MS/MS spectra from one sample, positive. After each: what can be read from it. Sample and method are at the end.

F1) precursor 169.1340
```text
m=56.0502 h=29 (C3H6N+ (loss of C6H11NO))
m=57.0455 h=33 (C2H5N2+ (loss of C7H12O))
m=58.0658 h=40 (C3H8N+ (loss of C6H9NO))
m=70.0657 h=25 (C4H8N+ (loss of C5H9NO))
m=72.0451 h=22 (C3H6NO+ (loss of C6H11N))
m=73.0766 h=23 (C3H9N2+ (loss of C6H8O))
m=84.0814 h=18 (C5H10N+ (loss of C4H7NO))
m=86.0969 h=19 (C5H12N+ (loss of C4H5NO))
m=113.1078 h=27 (C6H13N2+ (loss of C3H4O))
m=127.0865 h=20 (C6H11N2O+ (loss of C3H6))
m=127.1231 h=30 (C7H15N2+ (loss of C2H2O))
m=151.1223 h=24
m=163.9874 h=58
m=169.1326 h=100 (C9H17N2O+ precursor)
```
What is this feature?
Tentative composition C9H17N2O+. RT 0.3 min.

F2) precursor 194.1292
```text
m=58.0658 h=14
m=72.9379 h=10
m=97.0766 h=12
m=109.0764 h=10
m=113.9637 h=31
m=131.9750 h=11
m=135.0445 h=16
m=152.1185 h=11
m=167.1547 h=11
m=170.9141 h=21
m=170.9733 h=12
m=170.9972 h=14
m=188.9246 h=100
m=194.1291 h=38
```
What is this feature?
Losses from the precursor: C2H2O to 152.1185. Fragments with one fitting formula: 152.1185 C8H14N3+, 109.0764 C6H9N2+, 97.0766 C5H9N2+. No formula scored well. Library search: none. RT 0.3 min.

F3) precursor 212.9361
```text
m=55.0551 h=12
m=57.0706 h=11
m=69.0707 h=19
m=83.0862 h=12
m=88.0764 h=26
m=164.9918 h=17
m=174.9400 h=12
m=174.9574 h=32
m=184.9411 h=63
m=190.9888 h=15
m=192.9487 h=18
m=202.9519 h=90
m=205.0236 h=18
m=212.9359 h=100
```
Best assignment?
Losses from the precursor: CO to 184.9411. No formula scored well. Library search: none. RT 0.8 min.

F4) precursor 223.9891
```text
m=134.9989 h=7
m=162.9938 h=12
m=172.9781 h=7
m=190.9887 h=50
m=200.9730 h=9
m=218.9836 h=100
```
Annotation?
Likely metal adduct ion. RT 0.8 min.

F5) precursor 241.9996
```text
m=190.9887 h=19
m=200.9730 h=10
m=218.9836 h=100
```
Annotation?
Likely inorganic or metal-containing ion. RT 0.8 min.

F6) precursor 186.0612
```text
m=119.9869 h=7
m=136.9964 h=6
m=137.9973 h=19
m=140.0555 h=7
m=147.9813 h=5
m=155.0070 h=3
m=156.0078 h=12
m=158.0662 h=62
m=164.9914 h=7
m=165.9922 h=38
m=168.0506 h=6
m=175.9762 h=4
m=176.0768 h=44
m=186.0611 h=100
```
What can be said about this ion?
Losses from the precursor: CO to 158.0662, CH2O2 to 140.0555. No formula scored well. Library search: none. RT 0.8 min.

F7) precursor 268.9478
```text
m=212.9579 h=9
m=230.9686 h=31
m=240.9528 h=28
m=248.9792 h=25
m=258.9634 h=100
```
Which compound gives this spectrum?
Likely inorganic or metal-containing ion. RT 0.8 min.

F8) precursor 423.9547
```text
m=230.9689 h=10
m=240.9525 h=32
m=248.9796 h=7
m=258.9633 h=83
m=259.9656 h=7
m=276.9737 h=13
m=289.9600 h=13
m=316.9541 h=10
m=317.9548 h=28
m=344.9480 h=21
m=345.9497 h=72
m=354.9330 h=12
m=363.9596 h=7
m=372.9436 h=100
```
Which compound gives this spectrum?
Likely inorganic or metal-containing ion. RT 0.8 min.

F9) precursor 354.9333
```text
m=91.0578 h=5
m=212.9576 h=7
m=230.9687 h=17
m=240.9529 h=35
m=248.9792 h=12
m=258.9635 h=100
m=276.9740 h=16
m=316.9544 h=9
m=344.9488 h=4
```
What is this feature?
Likely inorganic or metal-containing ion. RT 0.8 min.

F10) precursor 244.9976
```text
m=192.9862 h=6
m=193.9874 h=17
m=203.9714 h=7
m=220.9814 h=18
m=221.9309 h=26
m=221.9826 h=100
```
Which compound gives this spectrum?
Likely inorganic or metal-containing ion. RT 0.8 min.

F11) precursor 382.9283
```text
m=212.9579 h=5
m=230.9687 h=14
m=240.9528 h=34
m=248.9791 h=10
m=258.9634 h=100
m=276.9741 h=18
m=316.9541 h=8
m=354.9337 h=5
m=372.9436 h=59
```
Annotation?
Likely inorganic or metal-containing ion. RT 0.8 min.

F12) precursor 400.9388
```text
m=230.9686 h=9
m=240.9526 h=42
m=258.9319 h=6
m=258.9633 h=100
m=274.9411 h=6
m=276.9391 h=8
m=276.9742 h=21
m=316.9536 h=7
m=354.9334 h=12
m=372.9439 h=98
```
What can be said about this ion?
Likely inorganic or metal-containing ion. RT 0.8 min.

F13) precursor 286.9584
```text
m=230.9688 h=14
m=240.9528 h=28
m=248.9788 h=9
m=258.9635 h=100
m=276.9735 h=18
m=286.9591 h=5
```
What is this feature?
Likely inorganic or metal-containing ion. RT 0.8 min.

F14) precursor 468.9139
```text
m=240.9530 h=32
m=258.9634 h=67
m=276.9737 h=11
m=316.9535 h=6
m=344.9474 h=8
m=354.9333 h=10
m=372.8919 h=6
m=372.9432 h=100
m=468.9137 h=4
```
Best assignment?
Likely inorganic or metal-containing ion. RT 0.8 min.

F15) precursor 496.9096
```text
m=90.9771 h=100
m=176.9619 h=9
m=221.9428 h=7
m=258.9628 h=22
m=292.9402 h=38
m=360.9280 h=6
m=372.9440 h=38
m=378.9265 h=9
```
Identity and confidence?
Likely inorganic or metal-containing ion. RT 0.9 min.

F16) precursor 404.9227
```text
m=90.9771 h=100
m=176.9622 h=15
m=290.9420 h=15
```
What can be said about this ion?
Likely inorganic or metal-containing ion. RT 0.9 min.

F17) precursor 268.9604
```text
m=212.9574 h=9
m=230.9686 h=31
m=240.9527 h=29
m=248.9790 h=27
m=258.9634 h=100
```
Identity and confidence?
Likely inorganic or metal-containing ion. RT 0.9 min.

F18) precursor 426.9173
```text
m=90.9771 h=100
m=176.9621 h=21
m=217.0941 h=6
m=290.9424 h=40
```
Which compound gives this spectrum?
Likely inorganic or metal-containing ion. RT 0.9 min.

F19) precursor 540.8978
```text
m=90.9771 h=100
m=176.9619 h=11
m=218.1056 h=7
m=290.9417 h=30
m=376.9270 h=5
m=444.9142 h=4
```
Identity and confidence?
Likely inorganic or metal-containing ion. RT 0.9 min.

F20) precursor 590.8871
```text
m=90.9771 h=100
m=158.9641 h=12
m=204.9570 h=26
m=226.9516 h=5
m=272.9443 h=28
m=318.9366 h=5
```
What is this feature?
Likely inorganic or metal-containing ion. RT 0.9 min.

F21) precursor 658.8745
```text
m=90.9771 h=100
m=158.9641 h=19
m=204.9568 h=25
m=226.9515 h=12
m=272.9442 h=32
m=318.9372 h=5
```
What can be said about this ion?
Likely inorganic or metal-containing ion. RT 0.9 min.

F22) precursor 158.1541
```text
m=57.0706 h=4 (C4H9+ (loss of C5H11NO))
m=58.0658 h=43 (C3H8N+ (loss of C6H12O))
m=72.0814 h=8 (C4H10N+ (loss of C5H10O))
m=85.0653 h=5 (C5H9O+ (loss of C4H11N))
m=102.0918 h=6 (C5H12NO+ (loss of C4H8))
m=113.0600 h=7
m=123.1168 h=9 (C9H15+ (loss of H2O + NH3))
m=158.1539 h=100 (C9H20NO+ precursor)
```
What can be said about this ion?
Likely 2,2,6,6-Tetramethyl-4-piperidinol, CC1(C)CC(O)CC(C)(C)N1 (C9H19NO, [M+H]+). RT 1.0 min.
Candidates for C9H19NO [M+H]+, with the chance of each: 2,2,6,6-Tetramethyl-4-piperidinol, CC1(C)CC(O)CC(C)(C)N1 (74%); not listed (26%)

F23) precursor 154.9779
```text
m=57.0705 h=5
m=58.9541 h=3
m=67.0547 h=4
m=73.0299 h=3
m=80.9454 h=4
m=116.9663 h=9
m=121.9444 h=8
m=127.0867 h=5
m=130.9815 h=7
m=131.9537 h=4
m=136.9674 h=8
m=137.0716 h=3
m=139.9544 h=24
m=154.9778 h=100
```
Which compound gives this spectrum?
Likely inorganic or metal-containing ion. RT 1.0 min.

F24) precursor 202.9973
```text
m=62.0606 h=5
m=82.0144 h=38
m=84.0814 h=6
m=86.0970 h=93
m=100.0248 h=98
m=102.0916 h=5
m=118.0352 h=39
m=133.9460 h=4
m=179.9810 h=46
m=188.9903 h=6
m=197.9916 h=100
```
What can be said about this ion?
No formula scored well. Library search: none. RT 1.1 min.

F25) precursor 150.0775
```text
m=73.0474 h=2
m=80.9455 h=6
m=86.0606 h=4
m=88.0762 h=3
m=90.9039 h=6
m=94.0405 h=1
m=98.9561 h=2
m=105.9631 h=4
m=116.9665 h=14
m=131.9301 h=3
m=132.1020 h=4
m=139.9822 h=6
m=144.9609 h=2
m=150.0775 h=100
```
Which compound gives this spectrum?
Losses from the precursor: CH2O2 + H2O to 86.0606. Fragments with one fitting formula: 94.0405 C4H4N3+, 88.0762 C4H10NO+, 86.0606 C4H8NO+. No formula scored well. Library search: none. RT 1.4 min.

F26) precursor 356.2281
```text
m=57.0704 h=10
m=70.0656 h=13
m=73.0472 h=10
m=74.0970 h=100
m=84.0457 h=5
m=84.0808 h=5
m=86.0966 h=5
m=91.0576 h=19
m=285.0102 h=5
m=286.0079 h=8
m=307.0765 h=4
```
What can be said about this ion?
Fragments with one fitting formula: 86.0966 C5H12N+, 74.0970 C4H12N+, 70.0656 C4H8N+, 57.0704 C4H9+. Formula candidates: C15H34NO8+ 0.73. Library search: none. RT 1.4 min.

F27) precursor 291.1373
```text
m=98.0604 h=14 (C5H8NO+ (loss of C7H15NO3S))
m=100.0757 h=6 (C5H10NO+ (loss of C7H13NO3S))
m=124.0758 h=6 (C7H10NO+ (loss of C5H13NO3S))
m=125.0711 h=56 (C6H9N2O+ (loss of C6H14O3S))
m=142.0866 h=35 (C7H12NO2+ (loss of C5H11NO2S))
m=156.1019 h=10 (C8H14NO2+ (loss of C4H9NO2S))
m=157.1097 h=28
m=184.0969 h=56 (C9H14NO3+ (loss of C3H9NOS))
m=189.0690 h=14 (C7H13N2O2S+ (loss of C5H10O2))
m=189.0991 h=14
m=213.1231 h=16 (C10H17N2O3+ (loss of C2H6OS))
m=227.1391 h=100 (C11H19N2O3+ (loss of CH4OS))
m=228.1475 h=5
m=291.1374 h=78 (C12H23N2O4S+ precursor)
```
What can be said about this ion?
Tentative composition C12H23N2O4S+. RT 1.4 min.

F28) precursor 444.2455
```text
m=70.0658 h=54 (C4H8N+)
m=74.0604 h=13 (C3H8NO+)
m=84.0450 h=8 (C4H6NO+)
m=86.0969 h=16 (C5H12N+)
m=153.1019 h=8 (C8H13N2O+)
m=171.1124 h=5 (C8H15N2O2+)
m=173.0921 h=100 (C7H13N2O3+)
m=181.0973 h=7 (C9H13N2O2+)
m=217.8623 h=11
m=217.8880 h=7
m=256.1297 h=11 (C11H18N3O4+ (loss of C8H16N2O3))
m=303.3293 h=7
m=313.1505 h=6 (C13H21N4O5+ (loss of C6H13NO2))
m=426.2335 h=6
```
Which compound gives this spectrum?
Tentative composition C19H34N5O7+. RT 1.4 min.

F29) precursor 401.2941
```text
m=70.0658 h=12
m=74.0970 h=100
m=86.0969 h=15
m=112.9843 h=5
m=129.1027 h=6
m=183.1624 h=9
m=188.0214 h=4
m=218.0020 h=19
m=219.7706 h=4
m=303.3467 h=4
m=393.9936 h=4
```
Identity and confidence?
Fragments with one fitting formula: 129.1027 C6H13N2O+, 86.0969 C5H12N+, 74.0970 C4H12N+, 70.0658 C4H8N+. Formula candidates: C28H37N2+ 0.11. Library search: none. RT 1.5 min.

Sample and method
Source: Fischerella muscicola PCC 7414
Acquired on: Q Exactive HF
Study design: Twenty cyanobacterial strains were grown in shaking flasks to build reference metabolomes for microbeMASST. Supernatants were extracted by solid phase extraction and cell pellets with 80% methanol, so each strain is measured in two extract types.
Setting: shaking flask culture
Extract: solid phase extraction
Material: culture supernatant
Project: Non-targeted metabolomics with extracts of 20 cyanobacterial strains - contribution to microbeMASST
Tags: Cyanobacteria, Non-targeted metabolomics
